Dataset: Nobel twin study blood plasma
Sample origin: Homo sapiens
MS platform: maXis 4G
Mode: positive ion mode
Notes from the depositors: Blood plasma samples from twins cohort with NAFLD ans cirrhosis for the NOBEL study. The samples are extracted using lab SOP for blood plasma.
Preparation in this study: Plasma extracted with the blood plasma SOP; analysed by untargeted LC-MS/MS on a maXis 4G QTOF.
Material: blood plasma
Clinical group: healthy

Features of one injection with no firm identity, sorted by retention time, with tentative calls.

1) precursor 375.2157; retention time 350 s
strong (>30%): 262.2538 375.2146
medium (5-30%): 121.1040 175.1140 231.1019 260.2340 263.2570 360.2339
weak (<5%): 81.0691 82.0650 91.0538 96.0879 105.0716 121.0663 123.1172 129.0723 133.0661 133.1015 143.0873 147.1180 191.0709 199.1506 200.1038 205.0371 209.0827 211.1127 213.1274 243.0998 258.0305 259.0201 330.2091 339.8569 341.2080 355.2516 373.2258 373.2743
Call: Tentative composition C20H32NaO5+. Much of the strong signal is not assigned to this ion.

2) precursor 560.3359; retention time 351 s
strong (>30%): 184.0738 [C5H15NO4P+] 542.3250 [C28H49NO7P+ (loss of H2O)]
medium (5-30%): 104.1073 [C5H14NO+] 124.9997 [C2H6O4P+] 543.3261 544.3381 560.3375 [precursor]
weak (<5%): 86.0964 105.1116 166.0616 185.0750 524.3149 545.3406
Call: Probably LPC 20:4;O, C28H50NO8P, as [M+H]+. Confidence 0.81.

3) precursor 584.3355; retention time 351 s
strong (>30%): 104.1067 [C5H14NO+] 184.0744 [C5H15NO4P+] 566.3240 [C30H49NO7P+ (loss of H2O)]
medium (5-30%): 86.0977 124.9993 [C2H6O4P+] 185.0764 567.3263 568.3356 569.3367 582.3193 584.3318 [precursor]
weak (<5%): 105.1099 166.0646 [C12H8N+] 523.2502 548.3135 567.6393
Call: Ion C30H51NO8P+, likely [M+H]+ of C30H50NO8P; structure open. Likely class: Glycerophospholipids. Confidence 0.93.

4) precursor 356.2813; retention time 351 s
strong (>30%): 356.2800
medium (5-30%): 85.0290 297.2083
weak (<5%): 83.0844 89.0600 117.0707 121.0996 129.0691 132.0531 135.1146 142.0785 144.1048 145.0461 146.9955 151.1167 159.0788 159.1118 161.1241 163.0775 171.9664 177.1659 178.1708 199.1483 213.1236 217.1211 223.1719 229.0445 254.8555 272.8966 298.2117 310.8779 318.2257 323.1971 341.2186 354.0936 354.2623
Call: Tentative composition C20H38NO4+.

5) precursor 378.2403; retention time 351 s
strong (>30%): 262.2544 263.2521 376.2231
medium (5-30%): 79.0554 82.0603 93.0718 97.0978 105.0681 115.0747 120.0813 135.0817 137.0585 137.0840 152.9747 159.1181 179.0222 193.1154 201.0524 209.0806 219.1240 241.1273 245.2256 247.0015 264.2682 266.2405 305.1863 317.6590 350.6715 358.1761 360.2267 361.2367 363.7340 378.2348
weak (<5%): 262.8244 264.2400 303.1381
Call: Tentative composition C18H37NO5P+.

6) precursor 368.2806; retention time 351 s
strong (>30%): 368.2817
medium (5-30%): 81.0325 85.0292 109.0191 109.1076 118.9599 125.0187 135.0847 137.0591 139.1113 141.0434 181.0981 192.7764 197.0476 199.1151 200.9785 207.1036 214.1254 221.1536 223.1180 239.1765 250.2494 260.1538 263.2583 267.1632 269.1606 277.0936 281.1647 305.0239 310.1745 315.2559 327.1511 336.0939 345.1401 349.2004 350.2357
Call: Tentative composition C21H38NO4+.

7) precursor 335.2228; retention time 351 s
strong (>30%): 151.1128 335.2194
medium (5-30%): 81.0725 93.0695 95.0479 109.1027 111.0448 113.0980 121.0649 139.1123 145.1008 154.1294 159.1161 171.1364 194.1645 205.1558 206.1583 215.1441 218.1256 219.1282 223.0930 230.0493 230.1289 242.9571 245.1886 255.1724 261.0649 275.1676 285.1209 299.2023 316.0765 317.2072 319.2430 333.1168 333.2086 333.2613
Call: Precursor loses 2 H2O to 299.2023. Fragments with one fitting formula: 151.1128 C10H15O+, 145.1008 C11H13+, 139.1123 C9H15O+, 111.0448 C6H7O2+, 93.0695 C7H9+.

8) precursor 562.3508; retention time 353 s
strong (>30%): 184.0738 544.3396 [C26H52NNaO7P+ (loss of H2O)] 545.3422
medium (5-30%): 104.1070 [C5H14NO+] 125.0002 542.3256 543.3290 562.3526 [precursor]
weak (<5%): 86.0977 185.0769 186.0797 526.3319 527.3372 546.3500 560.3329
Call: Tentative composition C26H54NNaO8P+. Another ion of the same compound would help confirm this. Confidence 0.81.

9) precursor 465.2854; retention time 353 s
strong (>30%): 159.1178 [C12H15+] 271.2439 [C20H31+ (loss of C6H10O7)]
medium (5-30%): 85.0286 [C4H5O2+] 95.0894 104.1076 107.0848 [C8H11+] 109.1022 [C8H13+] 113.0226 [C5H5O3+] 119.0860 [C9H11+] 123.1159 125.0014 126.0207 135.1143 141.0188 [C6H5O4+] 145.0973 149.1323 [C11H17+] 159.0307 161.1317 163.1504 173.0914 173.1301 175.1510 183.0583 189.1623 191.1081 [C12H15O2+] 215.1775 228.1594 231.2121 [C17H27+] 247.9427 253.0235 272.2441 287.2016 [C19H27O2+ (loss of C7H14O5)] 289.2527 [C20H33O+ (loss of C6H8O6)] 430.2860 463.2334 465.2788
Call: Tentative composition C26H41O7+. Confidence 0.82.

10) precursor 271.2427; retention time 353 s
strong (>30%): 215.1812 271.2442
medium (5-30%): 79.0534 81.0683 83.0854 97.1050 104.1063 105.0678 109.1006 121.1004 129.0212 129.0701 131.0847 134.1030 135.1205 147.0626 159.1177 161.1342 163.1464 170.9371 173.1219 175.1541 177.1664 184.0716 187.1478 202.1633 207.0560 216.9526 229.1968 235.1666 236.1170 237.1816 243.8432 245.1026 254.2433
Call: Precursor loses C3H6 to 229.1968, C4H8 to 215.1812. Fragments with one fitting formula: 159.1177 C12H15+, 129.0701 C10H9+, 109.1006 C8H13+, 83.0854 C6H11+.

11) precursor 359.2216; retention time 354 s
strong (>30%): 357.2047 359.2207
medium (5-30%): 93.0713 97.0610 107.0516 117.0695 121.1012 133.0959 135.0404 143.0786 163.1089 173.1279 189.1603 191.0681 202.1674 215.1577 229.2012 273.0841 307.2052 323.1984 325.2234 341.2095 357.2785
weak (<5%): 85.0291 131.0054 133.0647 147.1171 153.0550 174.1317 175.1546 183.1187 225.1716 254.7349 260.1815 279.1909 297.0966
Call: Tentative composition C20H32NaO4+. A better scan would help confirm this.

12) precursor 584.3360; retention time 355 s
strong (>30%): 104.1070 [C5H14NO+] 184.0735 [C5H15NO4P+] 566.3259 [C30H49NO7P+ (loss of H2O)] 568.3411
medium (5-30%): 86.0962 [C5H12N+] 125.0024 185.0756 523.2446 567.3298 569.3450 582.3144 584.3357 [precursor]
weak (<5%): 119.0849 146.9802 184.0339 258.1124 314.2731 399.2554 401.2738 524.2477 525.2505 548.3202 550.3130 568.2176 569.2583
Call: Ion C30H51NO8P+, likely [M+H]+ of C30H50NO8P; structure open. Likely class: Glycerophospholipids. Confidence 0.92.

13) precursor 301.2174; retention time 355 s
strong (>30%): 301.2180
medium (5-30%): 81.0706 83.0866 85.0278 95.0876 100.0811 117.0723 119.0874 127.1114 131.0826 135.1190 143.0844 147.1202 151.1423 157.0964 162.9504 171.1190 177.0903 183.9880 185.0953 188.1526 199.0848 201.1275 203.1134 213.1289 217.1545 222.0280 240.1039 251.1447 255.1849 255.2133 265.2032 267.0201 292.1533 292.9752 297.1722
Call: Tentative composition C20H29O2+.

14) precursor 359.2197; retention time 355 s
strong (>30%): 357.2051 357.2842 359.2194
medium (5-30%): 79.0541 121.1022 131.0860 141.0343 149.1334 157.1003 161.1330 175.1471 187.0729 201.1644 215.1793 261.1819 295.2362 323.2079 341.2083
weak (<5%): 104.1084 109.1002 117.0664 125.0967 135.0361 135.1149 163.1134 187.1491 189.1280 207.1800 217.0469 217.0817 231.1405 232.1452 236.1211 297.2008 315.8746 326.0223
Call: Ion C20H32NaO4+, likely [M+Na]+ of C20H32O4; structure open.

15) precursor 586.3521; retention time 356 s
strong (>30%): 104.1076 [C5H14NO+] 184.0742 [C5H15NO4P+] 566.3253 568.3387 [C30H51NO7P+ (loss of H2O)]
medium (5-30%): 125.0007 [C2H6O4P+] 185.0771 567.3288 569.3413 584.3350 586.3527 [precursor]
weak (<5%): 86.0966 105.1104 183.1141 217.9324 258.1089 285.0986 401.2684 524.2527 525.2523 548.3166 549.3206 550.3428 566.2587 570.3502 583.3229
Call: Ion C30H53NO8P+, likely [M+H]+ of C30H52NO8P; structure open. Likely class: Glycerophospholipids. Confidence 0.89.
